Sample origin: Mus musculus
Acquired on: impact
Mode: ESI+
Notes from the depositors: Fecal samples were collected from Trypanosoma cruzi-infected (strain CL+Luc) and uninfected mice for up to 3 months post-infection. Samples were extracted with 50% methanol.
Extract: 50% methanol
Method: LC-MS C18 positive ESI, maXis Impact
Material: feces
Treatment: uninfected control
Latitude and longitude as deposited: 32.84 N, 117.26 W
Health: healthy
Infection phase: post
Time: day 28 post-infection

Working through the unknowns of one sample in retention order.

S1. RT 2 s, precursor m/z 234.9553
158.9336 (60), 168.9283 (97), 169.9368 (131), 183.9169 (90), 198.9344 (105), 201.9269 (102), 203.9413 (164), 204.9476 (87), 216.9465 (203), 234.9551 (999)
Likely inorganic or metal-containing ion. Estimated probability 0.80.

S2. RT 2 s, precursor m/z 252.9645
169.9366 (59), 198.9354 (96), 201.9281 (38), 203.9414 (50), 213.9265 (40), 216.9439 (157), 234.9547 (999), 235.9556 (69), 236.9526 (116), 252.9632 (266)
Likely inorganic or metal-containing ion. Estimated probability 0.80.

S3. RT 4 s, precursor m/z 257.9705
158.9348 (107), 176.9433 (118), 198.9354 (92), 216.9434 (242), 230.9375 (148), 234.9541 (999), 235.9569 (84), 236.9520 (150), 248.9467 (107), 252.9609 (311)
Likely inorganic or metal-containing ion. Estimated probability 0.80.

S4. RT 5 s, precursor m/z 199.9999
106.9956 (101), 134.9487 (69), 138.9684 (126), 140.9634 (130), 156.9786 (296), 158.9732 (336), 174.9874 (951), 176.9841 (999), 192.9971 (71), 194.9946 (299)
Likely inorganic or metal-containing ion. Estimated probability 0.80.

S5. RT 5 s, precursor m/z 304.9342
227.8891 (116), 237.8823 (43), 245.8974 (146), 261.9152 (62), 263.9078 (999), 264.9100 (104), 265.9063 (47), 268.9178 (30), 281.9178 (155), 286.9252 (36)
Likely inorganic or metal-containing ion. Estimated probability 0.80.

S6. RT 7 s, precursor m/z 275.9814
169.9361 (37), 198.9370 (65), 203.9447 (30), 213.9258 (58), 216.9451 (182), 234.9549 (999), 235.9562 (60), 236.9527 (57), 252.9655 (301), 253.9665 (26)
Likely inorganic or metal-containing ion. Estimated probability 0.80.

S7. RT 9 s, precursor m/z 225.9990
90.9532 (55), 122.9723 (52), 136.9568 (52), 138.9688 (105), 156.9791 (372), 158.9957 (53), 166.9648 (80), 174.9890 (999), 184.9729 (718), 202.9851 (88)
Likely inorganic or metal-containing ion. Estimated probability 0.80.

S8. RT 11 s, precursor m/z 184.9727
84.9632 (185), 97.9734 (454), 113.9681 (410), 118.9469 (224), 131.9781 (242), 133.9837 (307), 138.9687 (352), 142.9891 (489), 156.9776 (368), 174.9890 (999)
Likely inorganic or metal-containing ion. Estimated probability 0.80.

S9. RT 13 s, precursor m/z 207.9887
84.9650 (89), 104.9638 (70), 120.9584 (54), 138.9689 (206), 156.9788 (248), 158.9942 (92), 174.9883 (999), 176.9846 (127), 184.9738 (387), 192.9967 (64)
Likely inorganic or metal-containing ion. Estimated probability 0.80.

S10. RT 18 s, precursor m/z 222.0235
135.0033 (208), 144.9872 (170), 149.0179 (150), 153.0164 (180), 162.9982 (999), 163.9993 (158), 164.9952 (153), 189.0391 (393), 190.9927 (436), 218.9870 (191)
Reads as calcium adduct ion (CaC4H12N3O3S+). Estimated probability 0.64.

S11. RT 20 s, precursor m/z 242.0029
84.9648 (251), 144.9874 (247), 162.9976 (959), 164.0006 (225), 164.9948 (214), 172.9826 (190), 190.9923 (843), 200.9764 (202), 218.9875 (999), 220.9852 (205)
Likely inorganic or metal-containing ion. Estimated probability 0.80.

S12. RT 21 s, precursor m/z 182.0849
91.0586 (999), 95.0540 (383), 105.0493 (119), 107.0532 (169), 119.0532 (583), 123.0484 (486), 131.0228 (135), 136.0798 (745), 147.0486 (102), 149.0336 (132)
Losses from the precursor: H2O + NH3 to 147.0486, CH2O2 to 136.0798, C2H5NO2 to 107.0532. Tentative formulas, best first: C6H16NO3S+, score 0.78. The first would be C6H15NO3S as [M+H]+. Assuming C6H16NO3S+: assigned ions: 136.0798 C5H14NOS+, 91.0586 C4H11S+.

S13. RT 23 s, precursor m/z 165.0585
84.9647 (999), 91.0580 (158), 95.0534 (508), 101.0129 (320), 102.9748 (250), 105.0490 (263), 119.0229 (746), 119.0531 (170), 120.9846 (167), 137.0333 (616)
Losses from the precursor: CH2O2 to 119.0531, C2H2O3 to 91.0580.

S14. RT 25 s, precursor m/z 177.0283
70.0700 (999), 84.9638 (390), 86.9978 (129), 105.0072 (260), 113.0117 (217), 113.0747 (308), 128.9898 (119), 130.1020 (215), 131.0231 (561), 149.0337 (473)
Losses from the precursor: CO to 149.0337, CH2O2 to 131.0231, CH2O2 + H2O to 113.0117.

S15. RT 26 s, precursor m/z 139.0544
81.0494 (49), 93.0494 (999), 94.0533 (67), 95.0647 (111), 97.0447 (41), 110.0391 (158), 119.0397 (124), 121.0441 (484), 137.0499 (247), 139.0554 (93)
Losses from the precursor: H2O to 121.0441, CO2 to 95.0647, CH2O2 to 93.0494. Tentative formulas, best first: C3H11N2O2S+, score 0.58. The first would be C3H10N2O2S as [M+H]+. Assuming C3H11N2O2S+: assigned ions: 121.0441 C3H9N2OS+, 93.0494 C2H9N2S+.

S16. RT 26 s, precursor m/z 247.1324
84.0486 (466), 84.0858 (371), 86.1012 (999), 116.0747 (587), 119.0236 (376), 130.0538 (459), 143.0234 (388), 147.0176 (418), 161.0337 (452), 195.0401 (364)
Tentative composition C15H19O3+. This spectrum alone may not be enough to confirm it. Some main peaks are unassigned, so the spectrum may be mixed.

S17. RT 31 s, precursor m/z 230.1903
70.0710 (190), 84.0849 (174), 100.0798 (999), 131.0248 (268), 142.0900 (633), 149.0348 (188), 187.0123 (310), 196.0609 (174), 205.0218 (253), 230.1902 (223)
Not annotated.

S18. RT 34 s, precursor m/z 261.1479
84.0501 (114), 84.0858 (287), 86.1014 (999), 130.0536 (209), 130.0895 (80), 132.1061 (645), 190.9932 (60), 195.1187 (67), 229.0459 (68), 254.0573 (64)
Losses from the precursor: C5H7NO3 to 132.1061. Tentative composition C11H21N2O5+. A better scan would help confirm this. Some main peaks are unassigned, so the spectrum may be mixed.

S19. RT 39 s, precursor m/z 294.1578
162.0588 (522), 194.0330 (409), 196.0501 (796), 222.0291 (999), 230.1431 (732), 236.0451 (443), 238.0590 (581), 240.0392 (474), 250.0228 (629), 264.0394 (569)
Reads as calcium adduct ion (CaC9H26N4O4+). Estimated probability 0.56.

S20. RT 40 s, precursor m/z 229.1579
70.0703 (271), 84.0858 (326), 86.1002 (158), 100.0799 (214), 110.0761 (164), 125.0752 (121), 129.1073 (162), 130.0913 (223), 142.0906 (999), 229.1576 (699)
Tentative composition C11H21N2O3+. A better scan would help confirm this. Some main peaks are unassigned, so the spectrum may be mixed.

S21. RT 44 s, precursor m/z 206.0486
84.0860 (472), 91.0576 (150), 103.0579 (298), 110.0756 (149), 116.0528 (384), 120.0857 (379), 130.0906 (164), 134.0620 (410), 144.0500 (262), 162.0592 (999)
Losses from the precursor: CO2 to 162.0592. Tentative composition C7H12NO4S+. A better scan would help confirm this. Estimated probability 0.73.

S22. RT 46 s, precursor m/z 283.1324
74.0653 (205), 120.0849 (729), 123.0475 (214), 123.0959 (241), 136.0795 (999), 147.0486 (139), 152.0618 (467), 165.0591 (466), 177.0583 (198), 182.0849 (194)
Tentative composition C13H19N2O5+. Some main peaks are unassigned, so the spectrum may be mixed.

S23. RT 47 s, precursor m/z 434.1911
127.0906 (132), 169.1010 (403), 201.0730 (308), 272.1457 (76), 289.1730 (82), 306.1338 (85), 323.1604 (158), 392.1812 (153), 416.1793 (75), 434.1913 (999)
Losses from the precursor: H2O to 416.1793, C2H2O to 392.1812. Ion C17H32N5O4S2+, likely [M+H]+ of C17H31N5O4S2; structure open. A better scan would help confirm this. Estimated probability 0.81.

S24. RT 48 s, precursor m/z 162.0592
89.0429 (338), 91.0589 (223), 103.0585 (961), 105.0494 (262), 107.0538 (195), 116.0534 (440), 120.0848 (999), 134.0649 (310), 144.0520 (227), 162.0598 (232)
Losses from the precursor: CO to 134.0649, CH2O2 to 116.0534. Ion C6H12NO2S+, likely [M+H]+ of C6H11NO2S; structure open. A better scan would help confirm this. Estimated probability 0.75.

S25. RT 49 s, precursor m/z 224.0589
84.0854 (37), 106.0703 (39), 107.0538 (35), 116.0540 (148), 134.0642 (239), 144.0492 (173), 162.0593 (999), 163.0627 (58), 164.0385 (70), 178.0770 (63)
Tentative composition C7H14NO5S+. Another ion of the same compound would help confirm this. Estimated probability 0.61.

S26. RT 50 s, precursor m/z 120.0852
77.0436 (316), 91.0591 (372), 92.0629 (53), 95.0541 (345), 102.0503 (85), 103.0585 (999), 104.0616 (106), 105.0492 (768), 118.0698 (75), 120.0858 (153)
Losses from the precursor: NH3 to 103.0585. Tentative composition C5H14NS+. This spectrum alone may not be enough to confirm it. Estimated probability 0.72.

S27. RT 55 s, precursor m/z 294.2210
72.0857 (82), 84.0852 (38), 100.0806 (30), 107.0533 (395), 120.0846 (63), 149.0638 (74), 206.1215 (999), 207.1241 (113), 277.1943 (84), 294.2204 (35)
Tentative composition C16H28N3O2+. A better scan would help confirm this. Some main peaks are unassigned, so the spectrum may be mixed.

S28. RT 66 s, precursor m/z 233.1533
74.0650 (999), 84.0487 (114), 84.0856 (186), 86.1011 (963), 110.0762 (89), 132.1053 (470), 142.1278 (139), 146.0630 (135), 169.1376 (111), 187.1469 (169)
Losses from the precursor: CH2O2 to 187.1469, CH2O2 + H2O to 169.1376.

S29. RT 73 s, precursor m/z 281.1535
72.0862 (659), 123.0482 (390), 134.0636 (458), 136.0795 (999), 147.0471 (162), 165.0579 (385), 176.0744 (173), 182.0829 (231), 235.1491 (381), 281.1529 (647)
Losses from the precursor: CH2O2 to 235.1491. Tentative composition C14H21N2O4+. Some main peaks are unassigned, so the spectrum may be mixed.

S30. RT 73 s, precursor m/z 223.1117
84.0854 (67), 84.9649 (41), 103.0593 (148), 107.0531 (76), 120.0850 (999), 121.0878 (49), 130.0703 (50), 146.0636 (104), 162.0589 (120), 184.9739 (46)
Tentative formulas, best first: C8H19N2O3S+, score 0.18.
